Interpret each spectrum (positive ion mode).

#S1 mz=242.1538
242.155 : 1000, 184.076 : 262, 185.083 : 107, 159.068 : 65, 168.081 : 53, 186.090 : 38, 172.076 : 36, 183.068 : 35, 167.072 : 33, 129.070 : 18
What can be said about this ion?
Precursor loses C4H8 to 186.090. Candidate ion formulas, none certain: C16H20NO+, score 0.84. If right, neutral C16H19NO, [M+H]+. Under C16H20NO+: main product ions: 184.076 C12H10NO+, 172.076 C11H10NO+, 168.081 C12H10N+, 129.070 C10H9+. Eluted at 784 s.

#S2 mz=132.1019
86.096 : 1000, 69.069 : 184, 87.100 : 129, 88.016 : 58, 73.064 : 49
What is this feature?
Tentatively Leucine, CC(C)CC(N)C(=O)O or a related isomer (C6H13NO2, [M+H]+). A better scan would help confirm this. Eluted at 802 s.
Peak formulas, by exact mass: 69.069 = C5H9+ loss of CH5NO2 | 86.096 = C5H12N+ loss of CH2O2
Structure candidates for C6H13NO2 [M+H]+, most likely first: Leucine, CC(C)CC(N)C(=O)O, p=58% | Isoleucine, CCC(C)C(N)C(=O)O, p=11% | none of these, p=31%

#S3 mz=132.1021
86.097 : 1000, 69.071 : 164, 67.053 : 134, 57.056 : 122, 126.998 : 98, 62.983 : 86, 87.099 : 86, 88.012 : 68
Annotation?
Ion C6H14NO2+, likely [M+H]+ of C6H13NO2; structure open. A better scan would help confirm this. Eluted at 792 s.
Peak formulas, by exact mass: 86.097 = C5H12N+ loss of CH2O2
Structure candidates for C6H13NO2 [M+H]+, most likely first: Isoleucine, CCC(C)C(N)C(=O)O, p=26% | Leucine, CC(C)CC(N)C(=O)O, p=7% | Norleucine, CCCCC(N)C(=O)O, p=6% | none of these, p=61%

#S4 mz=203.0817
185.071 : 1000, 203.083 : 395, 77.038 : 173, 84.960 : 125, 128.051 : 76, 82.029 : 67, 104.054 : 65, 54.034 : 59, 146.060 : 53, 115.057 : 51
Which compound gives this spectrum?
Tentatively Vasicinone, O=c1c2ccccc2nc2n1CCC2O (C11H10N2O2, [M+H]+). Eluted at 800 s.
Peak formulas, by exact mass: 54.034 = C3H4N+ loss of C8H7NO2 | 77.038 = C6H5+ loss of C5H6N2O2 | 82.029 = C4H4NO+ loss of C7H7NO | 146.060 = C9H8NO+ loss of C2H3NO | 185.071 = C11H9N2O+ loss of H2O | 203.083 = C11H11N2O2+ precursor
Structure candidates for C11H10N2O2 [M+H]+, most likely first: Vasicinone, O=c1c2ccccc2nc2n1CCC2O, p=58% | none of these, p=42%

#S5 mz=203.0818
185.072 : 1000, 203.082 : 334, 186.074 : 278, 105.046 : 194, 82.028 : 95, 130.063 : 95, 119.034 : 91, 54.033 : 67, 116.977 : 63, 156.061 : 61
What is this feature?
Tentatively Vasicinone, O=c1c2ccccc2nc2n1CCC2O (C11H10N2O2, [M+H]+). Class: Diazanaphthalenes. A better scan would help confirm this. Eluted at 800 s.
Peak formulas, by exact mass: 82.028 = C4H4NO+ loss of C7H7NO | 185.072 = C11H9N2O+ loss of H2O | 203.082 = C11H11N2O2+ precursor
Structure candidates for C11H10N2O2 [M+H]+, most likely first: Vasicinone, O=c1c2ccccc2nc2n1CCC2O, p=66% | none of these, p=34%

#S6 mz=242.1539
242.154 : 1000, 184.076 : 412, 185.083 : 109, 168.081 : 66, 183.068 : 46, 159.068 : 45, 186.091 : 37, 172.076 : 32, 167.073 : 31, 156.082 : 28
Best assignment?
Candidate ion formulas, none certain: C16H20NO+, score 0.83. If right, neutral C16H19NO, [M+H]+. Under C16H20NO+: assigned ions: 186.091 C12H12NO+, 184.076 C12H10NO+, 172.076 C11H10NO+, 168.081 C12H10N+, 156.082 C11H10N+. Eluted at 783 s.

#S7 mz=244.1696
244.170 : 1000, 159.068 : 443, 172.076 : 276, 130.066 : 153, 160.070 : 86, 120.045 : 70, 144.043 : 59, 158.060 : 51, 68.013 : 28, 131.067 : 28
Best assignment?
Likely HHQ, CCCCCCCc1cc(=O)c2ccccc2[nH]1 (C16H21NO, [M+H]+). Eluted at 798 s.
Peak formulas, by exact mass: 68.013 = C3H2NO+ loss of C13H20 | 120.045 = C7H6NO+ loss of C9H16 | 130.066 = C9H8N+ loss of C7H14O | 158.060 = C10H8NO+ loss of C6H14 | 159.068 = C10H9NO+• | 172.076 = C11H10NO+ loss of C5H12 | 244.170 = C16H22NO+ precursor
Structure candidates for C16H21NO [M+H]+, most likely first: HHQ, CCCCCCCc1cc(=O)c2ccccc2[nH]1, p=85% | none of these, p=15%

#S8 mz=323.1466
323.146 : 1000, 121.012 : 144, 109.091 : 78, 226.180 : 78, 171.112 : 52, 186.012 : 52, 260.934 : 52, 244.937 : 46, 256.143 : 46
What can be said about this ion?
Tentative composition C15H24NaO6+. A better scan would help confirm this. Eluted at 804 s.

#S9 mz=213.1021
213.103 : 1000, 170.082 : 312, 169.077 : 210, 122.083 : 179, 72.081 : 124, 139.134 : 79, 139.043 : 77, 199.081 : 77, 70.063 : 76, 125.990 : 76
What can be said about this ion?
Ion C13H13N2O+, likely [M+H]+ of C13H12N2O; structure open. Eluted at 801 s.

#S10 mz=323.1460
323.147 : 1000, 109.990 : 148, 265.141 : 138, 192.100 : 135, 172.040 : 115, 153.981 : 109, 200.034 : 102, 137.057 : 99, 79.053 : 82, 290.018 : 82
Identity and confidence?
Tentative composition C15H24NaO6+. A better scan would help confirm this. Eluted at 806 s.

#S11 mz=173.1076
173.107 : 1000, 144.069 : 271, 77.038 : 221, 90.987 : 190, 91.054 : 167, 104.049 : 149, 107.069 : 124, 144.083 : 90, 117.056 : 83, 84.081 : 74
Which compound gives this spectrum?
Tentative composition C11H13N2+. Eluted at 808 s.
Peak formulas, by exact mass: 77.038 = C6H5+ loss of C5H8N2 | 84.081 = C5H10N+ loss of C6H3N | 91.054 = C7H7+ loss of C4H6N2 | 104.049 = C7H6N+ loss of C4H7N | 144.069 = C9H8N2+• | 173.107 = C11H13N2+ precursor

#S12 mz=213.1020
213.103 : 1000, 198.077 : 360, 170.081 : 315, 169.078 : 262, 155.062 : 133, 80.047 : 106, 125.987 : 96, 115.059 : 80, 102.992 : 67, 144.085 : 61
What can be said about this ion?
Ion C13H13N2O+, likely [M+H]+ of C13H12N2O; structure open. Eluted at 789 s.

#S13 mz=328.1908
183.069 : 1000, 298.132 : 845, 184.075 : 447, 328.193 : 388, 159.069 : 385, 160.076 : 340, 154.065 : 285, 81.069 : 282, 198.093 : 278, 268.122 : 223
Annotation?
Low-mass fragments fit 81.069 C6H9+. Eluted at 783 s.

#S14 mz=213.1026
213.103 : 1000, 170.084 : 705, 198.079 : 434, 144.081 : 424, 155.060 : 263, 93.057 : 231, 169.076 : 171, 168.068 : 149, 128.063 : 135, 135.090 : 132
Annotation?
Ion C13H13N2O+, likely [M+H]+ of C13H12N2O; structure open. Eluted at 801 s.
Peak formulas, by exact mass: 93.057 = C6H7N+• | 144.081 = C10H10N+ loss of C3H3NO | 155.060 = C10H7N2+ loss of C3H6O | 168.068 = C11H8N2+• | 169.076 = C11H9N2+ loss of C2H4O | 170.084 = C11H10N2+• | 198.079 = C12H10N2O+• | 213.103 = C13H13N2O+ precursor
Structure candidates for C13H12N2O [M+H]+, most likely first: Harmine, COc1ccc2c(c1)[nH]c1c(C)nccc12, p=29% | 6-Methoxyharman, COc1ccc2[nH]c3c(C)nccc3c2c1, p=11% | 7-methoxy-1-methyl-2H-pyrido[3,4-b]indole, COc1ccc2c3cc[nH]c(C)c-3nc2c1, p=5% | none of these, p=55%

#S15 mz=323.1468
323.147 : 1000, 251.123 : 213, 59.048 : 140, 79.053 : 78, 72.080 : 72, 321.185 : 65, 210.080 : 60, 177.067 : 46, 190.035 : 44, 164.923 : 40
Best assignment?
Tentative composition C15H24NaO6+. A better scan would help confirm this. Eluted at 811 s.

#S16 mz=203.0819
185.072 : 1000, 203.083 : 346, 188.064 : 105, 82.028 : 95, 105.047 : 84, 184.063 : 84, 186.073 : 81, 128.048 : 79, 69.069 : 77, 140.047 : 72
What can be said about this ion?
Likely Vasicinone, O=c1c2ccccc2nc2n1CCC2O (C11H10N2O2, [M+H]+). Eluted at 798 s.

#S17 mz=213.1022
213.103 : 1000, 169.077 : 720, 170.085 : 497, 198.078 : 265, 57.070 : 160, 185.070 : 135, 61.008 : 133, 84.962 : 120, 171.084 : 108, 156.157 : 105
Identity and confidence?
Tentatively Harmine, COc1ccc2c(c1)[nH]c1c(C)nccc12 or a related isomer (C13H12N2O, [M+H]+). A better scan would help confirm this. Eluted at 808 s.
Peak formulas, by exact mass: 169.077 = C11H9N2+ loss of C2H4O | 170.085 = C11H10N2+• | 198.078 = C12H10N2O+• | 213.103 = C13H13N2O+ precursor
Structure candidates for C13H12N2O [M+H]+, most likely first: Harmine, COc1ccc2c(c1)[nH]c1c(C)nccc12, p=28% | 6-Methoxyharman, COc1ccc2[nH]c3c(C)nccc3c2c1, p=12% | 1-ethyl-9H-pyrido[3,4-b]indol-8-ol, CCc1nccc2c1[nH]c1c(O)cccc12, p=4% | none of these, p=56%

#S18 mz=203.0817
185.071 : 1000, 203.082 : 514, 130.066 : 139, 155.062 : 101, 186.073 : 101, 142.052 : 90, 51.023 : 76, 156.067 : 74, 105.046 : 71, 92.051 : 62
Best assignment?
Tentatively Vasicinone, O=c1c2ccccc2nc2n1CCC2O (C11H10N2O2, [M+H]+). A better scan would help confirm this. Eluted at 798 s.
Peak formulas, by exact mass: 51.023 = C4H3+ loss of C7H8N2O2 | 130.066 = C9H8N+ loss of C2H3NO2 | 185.071 = C11H9N2O+ loss of H2O | 203.082 = C11H11N2O2+ precursor
Structure candidates for C11H10N2O2 [M+H]+, most likely first: Vasicinone, O=c1c2ccccc2nc2n1CCC2O, p=54% | none of these, p=46%

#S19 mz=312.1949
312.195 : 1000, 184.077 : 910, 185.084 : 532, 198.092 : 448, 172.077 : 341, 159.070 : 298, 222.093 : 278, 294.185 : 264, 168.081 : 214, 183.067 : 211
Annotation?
Precursor loses H2O to 294.185. Low-mass fragments fit 168.081 C12H10N+. Eluted at 791 s.

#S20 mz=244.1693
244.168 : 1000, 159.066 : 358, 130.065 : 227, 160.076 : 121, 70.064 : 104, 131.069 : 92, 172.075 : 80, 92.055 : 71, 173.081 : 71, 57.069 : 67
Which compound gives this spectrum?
Ion C16H22NO+, likely [M+H]+ of C16H21NO; structure open. Eluted at 811 s.

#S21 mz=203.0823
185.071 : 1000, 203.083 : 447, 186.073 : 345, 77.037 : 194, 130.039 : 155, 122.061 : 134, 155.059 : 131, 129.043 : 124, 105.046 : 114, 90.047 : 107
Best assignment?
Tentatively Vasicinone, O=c1c2ccccc2nc2n1CCC2O (C11H10N2O2, [M+H]+). Eluted at 794 s.
Peak formulas, by exact mass: 90.047 = C7H6+• | 105.046 = C6H5N2+ loss of C5H6O2 | 185.071 = C11H9N2O+ loss of H2O | 203.083 = C11H11N2O2+ precursor
Structure candidates for C11H10N2O2 [M+H]+, most likely first: Vasicinone, O=c1c2ccccc2nc2n1CCC2O, p=58% | none of these, p=42%

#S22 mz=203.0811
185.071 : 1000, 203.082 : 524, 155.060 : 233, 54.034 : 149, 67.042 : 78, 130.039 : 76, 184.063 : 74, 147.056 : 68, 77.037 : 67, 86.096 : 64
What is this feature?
Likely Vasicinone, O=c1c2ccccc2nc2n1CCC2O (C11H10N2O2, [M+H]+). A better scan would help confirm this. Eluted at 799 s.
Peak formulas, by exact mass: 54.034 = C3H4N+ loss of C8H7NO2 | 147.056 = C8H7N2O+ loss of C3H4O | 155.060 = C10H7N2+ loss of CH4O2 | 185.071 = C11H9N2O+ loss of H2O | 203.082 = C11H11N2O2+ precursor
Structure candidates for C11H10N2O2 [M+H]+, most likely first: Vasicinone, O=c1c2ccccc2nc2n1CCC2O, p=83% | none of these, p=17%

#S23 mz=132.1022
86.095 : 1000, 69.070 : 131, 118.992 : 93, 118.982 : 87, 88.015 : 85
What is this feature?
Composition C6H14NO2+; not identified further. Eluted at 790 s.

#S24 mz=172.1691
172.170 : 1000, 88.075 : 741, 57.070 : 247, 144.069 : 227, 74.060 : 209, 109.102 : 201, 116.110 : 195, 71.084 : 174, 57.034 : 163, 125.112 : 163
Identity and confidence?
Ion C10H22NO+, likely [M+H]+ of C10H21NO; structure open. Eluted at 809 s.

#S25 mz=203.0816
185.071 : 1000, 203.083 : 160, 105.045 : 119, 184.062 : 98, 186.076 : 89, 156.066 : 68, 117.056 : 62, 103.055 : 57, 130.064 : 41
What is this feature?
Likely Vasicinone, O=c1c2ccccc2nc2n1CCC2O (C11H10N2O2, [M+H]+). Class: Diazanaphthalenes. A better scan would help confirm this. Eluted at 783 s.
Peak formulas, by exact mass: 103.055 = C8H7+ loss of C3H4N2O2 | 105.045 = C6H5N2+ loss of C5H6O2 | 185.071 = C11H9N2O+ loss of H2O | 203.083 = C11H11N2O2+ precursor
Structure candidates for C11H10N2O2 [M+H]+, most likely first: Vasicinone, O=c1c2ccccc2nc2n1CCC2O, p=83% | none of these, p=17%

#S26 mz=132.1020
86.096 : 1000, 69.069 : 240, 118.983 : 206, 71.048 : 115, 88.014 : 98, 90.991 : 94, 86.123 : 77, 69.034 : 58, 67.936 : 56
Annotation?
Tentatively Leucine, CC(C)CC(N)C(=O)O or a related isomer (C6H13NO2, [M+H]+). A better scan would help confirm this. Eluted at 802 s.
Peak formulas, by exact mass: 69.034 = C4H5O+ loss of C2H9NO | 86.096 = C5H12N+ loss of CH2O2
Structure candidates for C6H13NO2 [M+H]+, most likely first: Leucine, CC(C)CC(N)C(=O)O, p=58% | Isoleucine, CCC(C)C(N)C(=O)O, p=11% | none of these, p=31%

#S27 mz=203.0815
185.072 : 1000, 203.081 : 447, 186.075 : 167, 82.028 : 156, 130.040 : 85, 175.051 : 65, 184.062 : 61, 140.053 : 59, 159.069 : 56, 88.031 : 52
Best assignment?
Tentatively Vasicinone, O=c1c2ccccc2nc2n1CCC2O (C11H10N2O2, [M+H]+). A better scan would help confirm this. Eluted at 783 s.
Peak formulas, by exact mass: 175.051 = C9H7N2O2+ loss of C2H4 | 185.072 = C11H9N2O+ loss of H2O | 203.081 = C11H11N2O2+ precursor
Structure candidates for C11H10N2O2 [M+H]+, most likely first: Vasicinone, O=c1c2ccccc2nc2n1CCC2O, p=52% | none of these, p=48%

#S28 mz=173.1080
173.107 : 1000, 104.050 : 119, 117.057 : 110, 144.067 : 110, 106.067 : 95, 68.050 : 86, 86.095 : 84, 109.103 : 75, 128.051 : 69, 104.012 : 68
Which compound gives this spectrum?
Composition C11H13N2+; not identified further. A better scan would help confirm this. Eluted at 793 s.

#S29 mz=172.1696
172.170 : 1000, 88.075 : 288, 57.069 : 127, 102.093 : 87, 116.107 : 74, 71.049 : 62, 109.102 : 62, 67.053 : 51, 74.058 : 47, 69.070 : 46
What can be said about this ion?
Ion C10H22NO+, likely [M+H]+ of C10H21NO; structure open. Eluted at 810 s.
Peak formulas, by exact mass: 57.069 = C4H9+ loss of C6H13NO | 69.070 = C5H9+ loss of C5H13NO | 71.049 = C4H7O+ loss of C6H15N | 88.075 = C4H10NO+ loss of C6H12 | 109.102 = C8H13+ loss of C2H9NO | 116.107 = C6H14NO+ loss of C4H8 | 172.170 = C10H22NO+ precursor
Structure candidates for C10H21NO [M+H]+, most likely first: Decanamide, CCCCCCCCCC(N)=O, p=38% | none of these, p=62%

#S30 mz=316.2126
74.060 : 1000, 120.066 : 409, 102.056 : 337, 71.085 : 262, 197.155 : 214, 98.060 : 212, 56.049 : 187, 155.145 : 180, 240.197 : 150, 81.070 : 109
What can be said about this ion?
[M+H]+ of C16H29NO5; probably 4-hydroxy-2-(3-oxododecanoylamino)butanoic acid, CCCCCCCCCC(=O)CC(=O)NC(CCO)C(=O)O or a near isomer. Eluted at 785 s.
Peak formulas, by exact mass: 56.049 = C3H6N+ | 71.085 = C5H11+ | 74.060 = C3H8NO+ | 81.070 = C6H9+ | 98.060 = C5H8NO+ | 120.066 = C4H10NO3+ loss of C12H20O2 | 240.197 = C14H26NO2+ loss of C2H4O3
Structure candidates for C16H29NO5 [M+H]+, most likely first: 4-hydroxy-2-(3-oxododecanoylamino)butanoic acid, CCCCCCCCCC(=O)CC(=O)NC(CCO)C(=O)O, p=43% | none of these, p=57%

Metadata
Sample origin: Pseudomonas aeruginosa
Instrument: timsTOF Pro
Extract: methanol
Time: grown to OD600 about 2
Strain: isolate ESP046
Material: bacterial cell pellet
Medium: LB medium
Method: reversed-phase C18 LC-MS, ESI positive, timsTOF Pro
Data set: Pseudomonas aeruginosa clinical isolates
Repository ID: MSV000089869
